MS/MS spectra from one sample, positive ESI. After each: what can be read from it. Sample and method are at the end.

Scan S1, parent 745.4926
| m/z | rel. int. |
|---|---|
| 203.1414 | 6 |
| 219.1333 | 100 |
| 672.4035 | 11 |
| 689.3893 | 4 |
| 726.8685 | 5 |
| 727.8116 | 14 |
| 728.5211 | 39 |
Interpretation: Ion formula probably C44H65N4O6+. This ion alone may not settle the call. Retention time: 11.1 min.

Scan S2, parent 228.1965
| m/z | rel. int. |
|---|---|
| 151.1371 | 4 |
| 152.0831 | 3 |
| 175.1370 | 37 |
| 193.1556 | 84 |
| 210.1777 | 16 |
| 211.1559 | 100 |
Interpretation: Ion formula C13H26NO2+; adduct and structure open. A better scan would help confirm this. Retention time: 10.3 min.

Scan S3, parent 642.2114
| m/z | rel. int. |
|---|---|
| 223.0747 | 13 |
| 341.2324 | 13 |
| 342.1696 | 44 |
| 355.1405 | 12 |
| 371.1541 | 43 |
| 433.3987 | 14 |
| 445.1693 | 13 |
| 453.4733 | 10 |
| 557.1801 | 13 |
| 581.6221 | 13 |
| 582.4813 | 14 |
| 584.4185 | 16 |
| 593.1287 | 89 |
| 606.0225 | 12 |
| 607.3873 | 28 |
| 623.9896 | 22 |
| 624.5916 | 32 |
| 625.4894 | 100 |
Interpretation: Likely siloxane background ion. A better scan would help confirm this. Retention time: 13.2 min.

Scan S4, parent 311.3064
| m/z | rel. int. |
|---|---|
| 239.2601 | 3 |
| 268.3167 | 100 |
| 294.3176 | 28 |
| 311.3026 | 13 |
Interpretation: Ion formula C19H39N2O+; adduct and structure open. A better scan would help confirm this. Much of the strong signal is not assigned to this ion. Retention time: 11.9 min.

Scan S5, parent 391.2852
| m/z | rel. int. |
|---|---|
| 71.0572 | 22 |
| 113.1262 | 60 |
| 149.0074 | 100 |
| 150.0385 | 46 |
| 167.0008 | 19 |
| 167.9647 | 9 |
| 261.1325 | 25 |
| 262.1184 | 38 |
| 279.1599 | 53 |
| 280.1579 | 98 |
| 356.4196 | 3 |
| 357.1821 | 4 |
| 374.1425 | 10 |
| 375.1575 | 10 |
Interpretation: Ion formula probably C24H39O4+. Much of the strong signal is not assigned to this ion. Retention time: 11.2 min.

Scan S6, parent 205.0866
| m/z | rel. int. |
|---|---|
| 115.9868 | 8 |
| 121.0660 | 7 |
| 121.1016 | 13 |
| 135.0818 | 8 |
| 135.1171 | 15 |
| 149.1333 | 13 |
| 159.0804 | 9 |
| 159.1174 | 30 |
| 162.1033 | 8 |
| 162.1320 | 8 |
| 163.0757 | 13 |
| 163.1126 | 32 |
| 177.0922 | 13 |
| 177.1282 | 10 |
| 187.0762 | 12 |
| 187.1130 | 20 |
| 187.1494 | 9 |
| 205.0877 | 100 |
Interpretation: Precursor loses H2O to 187.0762, CO to 177.0922, C2H2O to 163.0757, CH2O2 to 159.0804. Ion formula probably C12H13O3+. A better scan would help confirm this. Retention time: 12.7 min.

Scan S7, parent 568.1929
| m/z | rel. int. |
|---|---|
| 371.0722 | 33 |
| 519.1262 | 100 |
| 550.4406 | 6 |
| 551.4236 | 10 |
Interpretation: Likely siloxane background ion. A better scan would help confirm this. Retention time: 11.1 min.

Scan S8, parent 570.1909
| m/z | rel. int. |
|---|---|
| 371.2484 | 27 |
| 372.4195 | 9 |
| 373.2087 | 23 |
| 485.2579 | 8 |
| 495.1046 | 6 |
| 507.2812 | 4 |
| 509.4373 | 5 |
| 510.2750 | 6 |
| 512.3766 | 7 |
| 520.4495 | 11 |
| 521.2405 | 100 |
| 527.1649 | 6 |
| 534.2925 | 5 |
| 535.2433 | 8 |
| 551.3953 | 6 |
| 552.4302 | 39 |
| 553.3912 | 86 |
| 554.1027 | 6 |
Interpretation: Ion formula probably C28H32N3O8S+. Much of the strong signal is not assigned to this ion. Retention time: 11.2 min.

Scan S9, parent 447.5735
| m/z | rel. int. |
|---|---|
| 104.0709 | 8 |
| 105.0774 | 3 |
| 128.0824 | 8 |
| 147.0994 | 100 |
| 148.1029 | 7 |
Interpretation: Low-mass fragments fit 128.0824 C5H10N3O+, 104.0709 C4H10NO2+. No confident formula. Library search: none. Retention time: 11.6 min.

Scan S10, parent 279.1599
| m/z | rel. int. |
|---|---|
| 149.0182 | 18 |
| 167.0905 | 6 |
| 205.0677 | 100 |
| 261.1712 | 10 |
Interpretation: Ion formula C16H23O4+; adduct and structure open. A better scan would help confirm this. Much of the strong signal is not assigned to this ion. Retention time: 13.0 min.

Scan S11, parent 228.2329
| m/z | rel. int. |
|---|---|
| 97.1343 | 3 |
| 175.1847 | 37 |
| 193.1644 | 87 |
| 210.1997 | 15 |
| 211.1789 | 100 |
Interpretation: Ion formula probably C14H30NO+. A better scan would help confirm this. Much of the strong signal is not assigned to this ion. Retention time: 10.2 min.

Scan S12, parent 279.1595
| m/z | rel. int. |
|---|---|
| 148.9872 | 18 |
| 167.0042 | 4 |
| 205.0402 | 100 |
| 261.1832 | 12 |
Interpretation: Ion formula probably C16H23O4+. A better scan would help confirm this. Much of the strong signal is not assigned to this ion. Retention time: 11.0 min.

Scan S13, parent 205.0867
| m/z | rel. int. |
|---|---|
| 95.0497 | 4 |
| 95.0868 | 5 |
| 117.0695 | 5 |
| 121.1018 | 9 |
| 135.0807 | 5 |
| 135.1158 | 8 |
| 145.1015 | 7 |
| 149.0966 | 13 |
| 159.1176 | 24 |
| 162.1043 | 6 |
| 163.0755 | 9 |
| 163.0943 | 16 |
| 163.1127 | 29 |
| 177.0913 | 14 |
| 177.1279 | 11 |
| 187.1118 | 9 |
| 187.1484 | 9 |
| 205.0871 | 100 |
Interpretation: Precursor loses CO to 177.0913, C2H2O to 163.0755. Ion formula probably C12H13O3+. A better scan would help confirm this. Retention time: 10.2 min.

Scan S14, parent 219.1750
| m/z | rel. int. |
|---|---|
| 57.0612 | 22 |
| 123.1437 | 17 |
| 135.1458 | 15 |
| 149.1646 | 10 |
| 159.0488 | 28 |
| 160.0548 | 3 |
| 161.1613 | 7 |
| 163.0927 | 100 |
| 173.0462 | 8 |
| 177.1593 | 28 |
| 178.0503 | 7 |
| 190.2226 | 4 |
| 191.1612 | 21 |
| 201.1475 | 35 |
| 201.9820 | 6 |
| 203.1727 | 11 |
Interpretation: Ion formula probably C15H23O+. A better scan would help confirm this. Retention time: 12.4 min.

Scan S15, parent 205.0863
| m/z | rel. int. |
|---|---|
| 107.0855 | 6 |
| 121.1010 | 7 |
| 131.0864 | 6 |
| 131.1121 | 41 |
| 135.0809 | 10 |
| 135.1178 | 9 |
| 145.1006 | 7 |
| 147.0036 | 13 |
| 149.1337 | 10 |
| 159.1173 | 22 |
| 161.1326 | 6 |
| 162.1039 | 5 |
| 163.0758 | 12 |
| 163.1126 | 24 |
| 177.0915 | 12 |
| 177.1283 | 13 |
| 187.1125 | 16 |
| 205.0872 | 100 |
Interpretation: Precursor loses CO to 177.0915, C2H2O to 163.0758, C2H2O3 to 131.0864. Ion formula probably C12H13O3+. A better scan would help confirm this. Retention time: 11.2 min.

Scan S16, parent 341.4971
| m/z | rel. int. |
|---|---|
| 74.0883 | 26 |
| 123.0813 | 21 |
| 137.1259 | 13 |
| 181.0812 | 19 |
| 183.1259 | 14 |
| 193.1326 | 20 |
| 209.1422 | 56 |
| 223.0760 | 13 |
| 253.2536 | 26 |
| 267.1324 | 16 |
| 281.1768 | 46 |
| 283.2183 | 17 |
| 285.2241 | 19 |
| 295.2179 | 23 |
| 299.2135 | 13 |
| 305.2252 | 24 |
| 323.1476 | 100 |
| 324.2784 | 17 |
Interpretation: Low-mass fragments fit 123.0813 C8H11O+. No confident formula. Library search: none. Retention time: 11.0 min.

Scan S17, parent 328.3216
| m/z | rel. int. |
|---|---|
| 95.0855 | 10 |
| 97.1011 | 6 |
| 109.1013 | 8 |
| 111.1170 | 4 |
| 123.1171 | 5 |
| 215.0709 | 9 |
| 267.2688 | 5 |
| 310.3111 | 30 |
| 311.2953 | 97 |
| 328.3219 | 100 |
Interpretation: Precursor loses NH3 to 311.2953, H2O to 310.3111. Main product ions: 311.2953 C20H39O2+, 310.3111 C20H40NO+, 95.0855 C7H11+. Likely NAE 18:0, CCCCCCCCCCCCCCCCCC(=O)NCCO or a close isomer (C20H41NO2, [M+H]+). Class: Organonitrogen compounds. Retention time: 10.7 min.
Possible structures for C20H41NO2 [M+H]+ (probability): NAE 18:0, CCCCCCCCCCCCCCCCCC(=O)NCCO (0.70); none of these (0.30)

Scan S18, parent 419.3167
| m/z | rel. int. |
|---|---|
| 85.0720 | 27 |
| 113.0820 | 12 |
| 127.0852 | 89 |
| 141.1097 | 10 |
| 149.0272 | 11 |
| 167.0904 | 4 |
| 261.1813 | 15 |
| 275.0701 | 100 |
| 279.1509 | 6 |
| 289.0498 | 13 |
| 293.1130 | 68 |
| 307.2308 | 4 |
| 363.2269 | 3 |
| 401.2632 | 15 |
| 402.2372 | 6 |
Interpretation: Ion formula C26H43O4+; adduct and structure open. A better scan would help confirm this. Much of the strong signal is not assigned to this ion. Retention time: 13.0 min.

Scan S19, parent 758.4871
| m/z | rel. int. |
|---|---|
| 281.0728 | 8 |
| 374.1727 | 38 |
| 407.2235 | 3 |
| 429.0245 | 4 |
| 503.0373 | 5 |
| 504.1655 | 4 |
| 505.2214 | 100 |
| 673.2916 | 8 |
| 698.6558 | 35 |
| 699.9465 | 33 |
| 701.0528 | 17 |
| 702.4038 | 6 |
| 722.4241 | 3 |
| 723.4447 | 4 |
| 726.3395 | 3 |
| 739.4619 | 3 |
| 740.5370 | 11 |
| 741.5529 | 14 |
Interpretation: Ion formula probably C44H64N5O6+. This ion alone may not settle the call. Retention time: 10.6 min.

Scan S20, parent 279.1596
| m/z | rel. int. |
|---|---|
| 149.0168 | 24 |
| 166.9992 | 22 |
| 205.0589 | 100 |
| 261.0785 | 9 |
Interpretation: Ion formula C16H23O4+; adduct and structure open. A better scan would help confirm this. Much of the strong signal is not assigned to this ion. Retention time: 11.5 min.

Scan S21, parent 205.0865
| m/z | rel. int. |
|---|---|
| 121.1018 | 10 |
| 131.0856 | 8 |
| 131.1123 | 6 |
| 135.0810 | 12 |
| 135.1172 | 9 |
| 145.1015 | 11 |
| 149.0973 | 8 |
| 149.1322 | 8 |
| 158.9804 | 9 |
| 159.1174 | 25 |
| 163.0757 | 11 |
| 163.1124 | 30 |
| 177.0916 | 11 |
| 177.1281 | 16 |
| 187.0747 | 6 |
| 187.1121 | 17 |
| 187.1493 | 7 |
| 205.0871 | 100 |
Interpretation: Precursor loses CO to 177.0916, C2H2O to 163.0757, C2H2O3 to 131.0856. Ion formula probably C12H13O3+. A better scan would help confirm this. Retention time: 10.9 min.

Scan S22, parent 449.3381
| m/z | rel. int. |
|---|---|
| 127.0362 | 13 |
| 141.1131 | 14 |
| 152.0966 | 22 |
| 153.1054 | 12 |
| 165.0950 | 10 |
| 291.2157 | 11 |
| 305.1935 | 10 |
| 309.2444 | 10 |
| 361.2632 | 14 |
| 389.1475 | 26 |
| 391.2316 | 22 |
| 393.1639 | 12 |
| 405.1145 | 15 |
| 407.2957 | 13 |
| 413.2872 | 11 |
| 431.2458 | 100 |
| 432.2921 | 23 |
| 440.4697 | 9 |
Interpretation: Ion formula probably C26H45N2O4+. A better scan would help confirm this. Retention time: 11.2 min.

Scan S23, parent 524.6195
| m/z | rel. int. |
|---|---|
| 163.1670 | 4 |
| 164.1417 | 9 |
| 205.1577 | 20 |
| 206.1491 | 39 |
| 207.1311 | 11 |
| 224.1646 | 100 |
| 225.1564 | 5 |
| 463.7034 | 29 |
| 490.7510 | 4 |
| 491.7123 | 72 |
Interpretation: Likely inorganic or metal-containing ion. A better scan would help confirm this. Retention time: 11.7 min.

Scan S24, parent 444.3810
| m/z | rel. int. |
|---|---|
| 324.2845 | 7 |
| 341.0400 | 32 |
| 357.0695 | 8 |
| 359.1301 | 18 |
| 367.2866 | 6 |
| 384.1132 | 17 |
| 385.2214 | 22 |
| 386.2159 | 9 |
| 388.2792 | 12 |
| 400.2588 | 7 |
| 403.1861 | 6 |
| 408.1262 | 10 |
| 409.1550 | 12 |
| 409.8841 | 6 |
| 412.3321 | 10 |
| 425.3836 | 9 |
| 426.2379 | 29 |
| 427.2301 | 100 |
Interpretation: Likely siloxane background ion. A better scan would help confirm this. Retention time: 10.2 min.

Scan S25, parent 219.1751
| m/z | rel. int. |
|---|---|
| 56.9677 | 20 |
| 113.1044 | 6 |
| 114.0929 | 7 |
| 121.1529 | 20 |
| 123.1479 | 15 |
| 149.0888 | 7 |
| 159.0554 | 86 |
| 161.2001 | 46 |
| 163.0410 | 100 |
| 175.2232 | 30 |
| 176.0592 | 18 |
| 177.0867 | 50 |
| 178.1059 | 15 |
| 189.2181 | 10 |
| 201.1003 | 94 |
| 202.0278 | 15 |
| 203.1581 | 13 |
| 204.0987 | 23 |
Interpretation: No confident formula. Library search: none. Retention time: 13.0 min.

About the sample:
Mass spectrometer: LTQ Velos ETD
Run details: run type: pooled QC; method: lipidomics LC-MS/MS positive mode
Project: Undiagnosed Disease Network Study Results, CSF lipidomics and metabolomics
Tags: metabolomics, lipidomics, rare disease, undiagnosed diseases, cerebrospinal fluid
